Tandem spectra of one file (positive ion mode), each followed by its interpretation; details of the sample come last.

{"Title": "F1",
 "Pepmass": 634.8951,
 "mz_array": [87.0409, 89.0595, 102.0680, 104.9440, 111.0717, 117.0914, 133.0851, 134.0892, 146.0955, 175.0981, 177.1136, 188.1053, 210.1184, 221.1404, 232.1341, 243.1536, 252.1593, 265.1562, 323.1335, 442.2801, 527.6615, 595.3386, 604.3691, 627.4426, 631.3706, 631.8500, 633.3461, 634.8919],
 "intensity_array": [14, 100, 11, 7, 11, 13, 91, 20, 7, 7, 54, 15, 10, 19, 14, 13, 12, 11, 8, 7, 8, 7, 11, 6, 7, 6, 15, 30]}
Fragments with one fitting formula: 117.0914 C6H13O2+, 89.0595 C4H9O2+. Commonly read as 89.0595 (polyethylene glycol unit), though other structures fit. It comes off at 3.6 min.

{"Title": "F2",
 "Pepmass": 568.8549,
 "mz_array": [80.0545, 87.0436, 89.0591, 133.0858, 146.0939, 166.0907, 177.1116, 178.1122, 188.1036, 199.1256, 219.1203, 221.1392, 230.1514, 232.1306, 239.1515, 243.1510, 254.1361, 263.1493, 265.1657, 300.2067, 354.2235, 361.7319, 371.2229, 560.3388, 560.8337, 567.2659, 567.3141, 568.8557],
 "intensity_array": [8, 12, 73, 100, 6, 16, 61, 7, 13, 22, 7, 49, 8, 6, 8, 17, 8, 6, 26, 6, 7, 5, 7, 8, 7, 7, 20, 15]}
Fragments with one fitting formula: 133.0858 C6H13O3+, 87.0436 C4H7O2+. Commonly read as 133.0858 (polyethylene glycol unit), though other structures fit. It comes off at 3.5 min.

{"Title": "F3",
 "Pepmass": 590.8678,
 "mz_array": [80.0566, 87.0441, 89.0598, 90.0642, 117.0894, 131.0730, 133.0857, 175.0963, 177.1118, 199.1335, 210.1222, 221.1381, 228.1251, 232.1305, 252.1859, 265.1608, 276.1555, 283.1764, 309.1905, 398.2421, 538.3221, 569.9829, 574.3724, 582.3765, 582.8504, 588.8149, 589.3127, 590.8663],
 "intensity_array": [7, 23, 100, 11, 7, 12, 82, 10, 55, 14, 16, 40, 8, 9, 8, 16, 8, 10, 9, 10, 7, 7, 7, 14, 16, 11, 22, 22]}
Fragments with one fitting formula: 133.0857 C6H13O3+, 89.0598 C4H9O2+, 87.0441 C4H7O2+. Commonly read as 133.0857 (polyethylene glycol unit), 89.0598 (polyethylene glycol unit), though other structures fit. It comes off at 3.6 min.

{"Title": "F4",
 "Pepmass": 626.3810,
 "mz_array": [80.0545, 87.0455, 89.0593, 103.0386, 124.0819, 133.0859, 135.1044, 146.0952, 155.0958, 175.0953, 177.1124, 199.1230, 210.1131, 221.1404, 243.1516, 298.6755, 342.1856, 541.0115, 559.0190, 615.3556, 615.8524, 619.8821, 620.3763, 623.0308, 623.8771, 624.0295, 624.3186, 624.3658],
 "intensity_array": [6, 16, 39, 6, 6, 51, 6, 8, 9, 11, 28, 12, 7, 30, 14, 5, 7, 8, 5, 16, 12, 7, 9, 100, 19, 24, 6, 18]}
Fragments with one fitting formula: 133.0859 C6H13O3+, 103.0386 C4H7O3+, 89.0593 C4H9O2+. Commonly read as 133.0859 (polyethylene glycol unit), 89.0593 (polyethylene glycol unit), though other structures fit. It comes off at 3.6 min.

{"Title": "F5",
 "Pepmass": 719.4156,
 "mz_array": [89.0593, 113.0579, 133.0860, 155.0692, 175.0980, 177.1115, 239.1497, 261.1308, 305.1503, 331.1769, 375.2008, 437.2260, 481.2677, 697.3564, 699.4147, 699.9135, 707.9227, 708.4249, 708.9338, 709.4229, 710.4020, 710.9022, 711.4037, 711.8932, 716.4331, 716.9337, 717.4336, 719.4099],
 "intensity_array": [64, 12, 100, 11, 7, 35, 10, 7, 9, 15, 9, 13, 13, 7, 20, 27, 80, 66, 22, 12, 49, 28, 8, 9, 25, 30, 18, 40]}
Fragments with one fitting formula: 133.0860 C6H13O3+, 89.0593 C4H9O2+. Commonly read as 133.0860 (polyethylene glycol unit), 89.0593 (polyethylene glycol unit), though other structures fit. It comes off at 3.5 min.

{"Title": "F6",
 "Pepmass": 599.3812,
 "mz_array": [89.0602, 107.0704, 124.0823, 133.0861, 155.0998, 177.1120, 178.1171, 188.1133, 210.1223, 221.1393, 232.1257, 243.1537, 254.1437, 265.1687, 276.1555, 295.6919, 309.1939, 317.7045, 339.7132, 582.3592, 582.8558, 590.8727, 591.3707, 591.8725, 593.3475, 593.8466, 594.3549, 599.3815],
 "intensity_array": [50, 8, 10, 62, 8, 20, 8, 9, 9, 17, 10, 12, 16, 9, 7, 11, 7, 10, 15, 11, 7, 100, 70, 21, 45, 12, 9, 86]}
Fragments with one fitting formula: 133.0861 C6H13O3+, 107.0704 C4H11O3+. Commonly read as 133.0861 (polyethylene glycol unit), though other structures fit. It comes off at 3.6 min.

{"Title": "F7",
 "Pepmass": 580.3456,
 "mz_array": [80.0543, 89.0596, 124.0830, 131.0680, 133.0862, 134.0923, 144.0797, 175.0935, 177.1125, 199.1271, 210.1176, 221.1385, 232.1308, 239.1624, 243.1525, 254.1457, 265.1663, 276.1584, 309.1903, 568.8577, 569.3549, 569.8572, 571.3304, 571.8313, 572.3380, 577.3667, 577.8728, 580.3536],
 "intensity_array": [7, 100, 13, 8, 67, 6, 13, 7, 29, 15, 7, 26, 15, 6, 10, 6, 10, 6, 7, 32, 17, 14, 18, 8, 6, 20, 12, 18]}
Fragments with one fitting formula: 133.0862 C6H13O3+, 89.0596 C4H9O2+. Commonly read as 133.0862 (polyethylene glycol unit), 89.0596 (polyethylene glycol unit), though other structures fit. It comes off at 3.5 min.

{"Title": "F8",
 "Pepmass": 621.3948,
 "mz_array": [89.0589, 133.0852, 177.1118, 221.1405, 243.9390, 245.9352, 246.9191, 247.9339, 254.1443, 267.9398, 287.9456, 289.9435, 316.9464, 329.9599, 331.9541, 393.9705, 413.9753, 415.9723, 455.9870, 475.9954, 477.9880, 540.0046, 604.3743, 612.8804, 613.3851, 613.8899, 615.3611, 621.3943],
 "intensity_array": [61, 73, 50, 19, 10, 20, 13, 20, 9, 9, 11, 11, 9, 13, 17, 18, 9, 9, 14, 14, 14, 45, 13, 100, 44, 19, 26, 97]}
Tentative composition C30H57N2O11+. This ion alone may not settle the call. Much of the strong signal is not assigned to this ion. It comes off at 3.6 min.

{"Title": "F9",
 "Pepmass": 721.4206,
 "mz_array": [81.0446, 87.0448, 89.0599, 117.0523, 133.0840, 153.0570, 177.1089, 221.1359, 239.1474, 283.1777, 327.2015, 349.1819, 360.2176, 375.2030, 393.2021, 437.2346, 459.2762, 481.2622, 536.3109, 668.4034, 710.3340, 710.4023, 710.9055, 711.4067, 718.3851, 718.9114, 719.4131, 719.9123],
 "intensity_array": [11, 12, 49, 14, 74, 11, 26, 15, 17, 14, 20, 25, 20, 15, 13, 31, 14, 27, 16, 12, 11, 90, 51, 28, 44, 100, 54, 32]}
Fragments with one fitting formula: 89.0599 C4H9O2+, 81.0446 C4H5N2+. Commonly read as 89.0599 (polyethylene glycol unit), though other structures fit. It comes off at 3.5 min.

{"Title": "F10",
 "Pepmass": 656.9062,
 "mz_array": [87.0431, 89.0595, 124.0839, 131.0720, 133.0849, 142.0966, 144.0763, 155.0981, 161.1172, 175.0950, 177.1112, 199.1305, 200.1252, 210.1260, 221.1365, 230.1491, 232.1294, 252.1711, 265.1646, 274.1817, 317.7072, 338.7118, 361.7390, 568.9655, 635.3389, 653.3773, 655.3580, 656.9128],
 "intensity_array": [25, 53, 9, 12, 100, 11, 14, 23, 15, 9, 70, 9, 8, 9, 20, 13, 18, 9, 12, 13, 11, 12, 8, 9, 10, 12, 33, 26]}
Fragments with one fitting formula: 161.1172 C8H17O3+, 144.0763 C5H10N3O2+, 89.0595 C4H9O2+. Commonly read as 89.0595 (polyethylene glycol unit), though other structures fit. It comes off at 3.6 min.

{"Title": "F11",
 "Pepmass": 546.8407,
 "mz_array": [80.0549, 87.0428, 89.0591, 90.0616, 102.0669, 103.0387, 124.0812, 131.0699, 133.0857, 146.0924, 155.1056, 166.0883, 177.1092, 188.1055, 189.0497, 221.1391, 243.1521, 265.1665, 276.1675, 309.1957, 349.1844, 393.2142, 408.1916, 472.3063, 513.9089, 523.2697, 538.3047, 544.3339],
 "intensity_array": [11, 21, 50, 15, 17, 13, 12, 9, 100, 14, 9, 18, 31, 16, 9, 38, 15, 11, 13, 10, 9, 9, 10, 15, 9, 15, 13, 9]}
Fragments with one fitting formula: 146.0924 C5H12N3O2+, 133.0857 C6H13O3+, 131.0699 C6H11O3+, 103.0387 C4H7O3+. Commonly read as 133.0857 (polyethylene glycol unit), though other structures fit. It comes off at 3.5 min.

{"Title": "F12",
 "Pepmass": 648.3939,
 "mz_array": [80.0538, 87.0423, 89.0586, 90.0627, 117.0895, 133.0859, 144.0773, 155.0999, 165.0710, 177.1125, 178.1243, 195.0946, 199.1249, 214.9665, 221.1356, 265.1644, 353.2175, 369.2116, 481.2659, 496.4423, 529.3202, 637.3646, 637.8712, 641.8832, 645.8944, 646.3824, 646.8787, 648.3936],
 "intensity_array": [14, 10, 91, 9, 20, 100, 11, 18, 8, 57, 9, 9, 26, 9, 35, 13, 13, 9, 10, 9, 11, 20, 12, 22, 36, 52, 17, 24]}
Tentative composition C32H58NO12+. A better scan would help confirm this. It comes off at 3.6 min.

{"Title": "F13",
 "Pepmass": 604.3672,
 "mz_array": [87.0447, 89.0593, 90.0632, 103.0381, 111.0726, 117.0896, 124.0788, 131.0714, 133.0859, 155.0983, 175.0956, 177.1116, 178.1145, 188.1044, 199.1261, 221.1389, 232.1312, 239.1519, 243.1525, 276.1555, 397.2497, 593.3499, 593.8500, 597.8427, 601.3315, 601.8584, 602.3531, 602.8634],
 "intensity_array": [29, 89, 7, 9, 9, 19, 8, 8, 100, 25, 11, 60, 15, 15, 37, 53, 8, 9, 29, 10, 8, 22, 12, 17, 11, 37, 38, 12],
 "annotation": ["C4H7O2+", "C4H9O2+", "", "C4H7O3+", "", "", "", "", "C6H13O3+", "", "C8H15O4+", "C8H17O4+", "", "", "", "C10H21O5+", "", "", "", "", "", "", "", "", "", "", "", ""]}
Tentative composition C30H54NO11+. A better scan would help confirm this. It comes off at 3.6 min.

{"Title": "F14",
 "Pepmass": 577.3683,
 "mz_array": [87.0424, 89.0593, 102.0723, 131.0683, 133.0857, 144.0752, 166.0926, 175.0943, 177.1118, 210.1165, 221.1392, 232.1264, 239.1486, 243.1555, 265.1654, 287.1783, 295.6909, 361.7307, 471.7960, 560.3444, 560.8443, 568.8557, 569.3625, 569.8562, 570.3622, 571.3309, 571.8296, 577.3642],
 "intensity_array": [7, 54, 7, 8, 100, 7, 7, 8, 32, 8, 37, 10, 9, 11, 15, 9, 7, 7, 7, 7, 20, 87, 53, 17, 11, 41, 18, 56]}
Fragments with one fitting formula: 133.0857 C6H13O3+, 89.0593 C4H9O2+. Commonly read as 133.0857 (polyethylene glycol unit), 89.0593 (polyethylene glycol unit), though other structures fit. It comes off at 3.5 min.

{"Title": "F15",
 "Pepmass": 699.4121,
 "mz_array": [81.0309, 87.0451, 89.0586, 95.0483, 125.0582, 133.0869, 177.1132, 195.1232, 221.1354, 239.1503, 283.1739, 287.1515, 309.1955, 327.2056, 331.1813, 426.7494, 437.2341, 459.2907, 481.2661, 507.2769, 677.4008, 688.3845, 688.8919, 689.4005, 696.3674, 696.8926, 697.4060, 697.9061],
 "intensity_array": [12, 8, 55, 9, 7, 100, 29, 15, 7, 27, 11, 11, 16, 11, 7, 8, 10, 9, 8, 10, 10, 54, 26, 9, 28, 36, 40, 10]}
Tentative composition C40H59O10+. The call may need more than this one scan. It comes off at 3.5 min.

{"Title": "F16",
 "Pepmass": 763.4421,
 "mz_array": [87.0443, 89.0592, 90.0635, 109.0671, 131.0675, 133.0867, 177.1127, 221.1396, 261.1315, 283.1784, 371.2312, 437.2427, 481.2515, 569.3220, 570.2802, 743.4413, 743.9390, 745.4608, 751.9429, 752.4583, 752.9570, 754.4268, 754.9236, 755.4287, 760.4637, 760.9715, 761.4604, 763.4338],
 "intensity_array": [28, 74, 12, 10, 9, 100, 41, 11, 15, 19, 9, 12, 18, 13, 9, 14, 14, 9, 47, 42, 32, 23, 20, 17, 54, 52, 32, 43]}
Fragments with one fitting formula: 89.0592 C4H9O2+, 87.0443 C4H7O2+. Commonly read as 89.0592 (polyethylene glycol unit), though other structures fit. It comes off at 3.5 min.

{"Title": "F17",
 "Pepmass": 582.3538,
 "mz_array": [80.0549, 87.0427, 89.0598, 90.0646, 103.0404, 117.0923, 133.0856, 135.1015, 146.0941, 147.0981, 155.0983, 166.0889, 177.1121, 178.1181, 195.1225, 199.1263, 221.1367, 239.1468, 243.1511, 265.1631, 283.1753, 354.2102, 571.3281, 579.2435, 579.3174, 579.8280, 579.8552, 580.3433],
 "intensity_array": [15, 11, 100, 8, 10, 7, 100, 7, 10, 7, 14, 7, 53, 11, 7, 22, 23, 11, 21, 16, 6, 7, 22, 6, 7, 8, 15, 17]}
Fragments with one fitting formula: 135.1015 C6H15O3+, 133.0856 C6H13O3+, 89.0598 C4H9O2+. Commonly read as 133.0856 (polyethylene glycol unit), 89.0598 (polyethylene glycol unit), though other structures fit. It comes off at 3.6 min.

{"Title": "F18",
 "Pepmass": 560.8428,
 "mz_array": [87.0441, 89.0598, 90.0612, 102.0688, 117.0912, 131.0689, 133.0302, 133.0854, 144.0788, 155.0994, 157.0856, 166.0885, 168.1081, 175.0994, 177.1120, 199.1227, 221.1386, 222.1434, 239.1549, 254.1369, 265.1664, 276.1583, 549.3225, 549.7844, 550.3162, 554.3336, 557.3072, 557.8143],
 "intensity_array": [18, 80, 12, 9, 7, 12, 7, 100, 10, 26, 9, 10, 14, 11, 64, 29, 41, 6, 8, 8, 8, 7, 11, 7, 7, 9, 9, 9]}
Fragments with one fitting formula: 157.0856 C8H13O3+, 133.0854 C6H13O3+, 117.0912 C6H13O2+, 89.0598 C4H9O2+, 87.0441 C4H7O2+. Commonly read as 133.0854 (polyethylene glycol unit), 89.0598 (polyethylene glycol unit), though other structures fit. It comes off at 3.5 min.

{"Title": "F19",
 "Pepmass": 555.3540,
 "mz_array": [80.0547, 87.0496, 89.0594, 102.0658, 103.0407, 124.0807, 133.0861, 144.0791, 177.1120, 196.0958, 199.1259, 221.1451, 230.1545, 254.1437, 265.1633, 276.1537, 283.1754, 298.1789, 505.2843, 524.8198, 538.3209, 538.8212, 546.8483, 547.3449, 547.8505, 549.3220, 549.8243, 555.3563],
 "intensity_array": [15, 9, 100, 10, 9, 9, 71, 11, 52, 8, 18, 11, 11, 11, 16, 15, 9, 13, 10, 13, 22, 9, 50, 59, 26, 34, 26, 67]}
Fragments with one fitting formula: 133.0861 C6H13O3+, 102.0658 C3H8N3O+, 89.0594 C4H9O2+. Commonly read as 133.0861 (polyethylene glycol unit), 89.0594 (polyethylene glycol unit), though other structures fit. It comes off at 3.5 min.

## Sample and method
Species: Homo sapiens
Acquired on: maXis
Study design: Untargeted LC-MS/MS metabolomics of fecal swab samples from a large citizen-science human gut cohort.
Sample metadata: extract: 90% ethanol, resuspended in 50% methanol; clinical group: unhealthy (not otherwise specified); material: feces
Title: AmericanGut3K dataset
Tags: Fecal
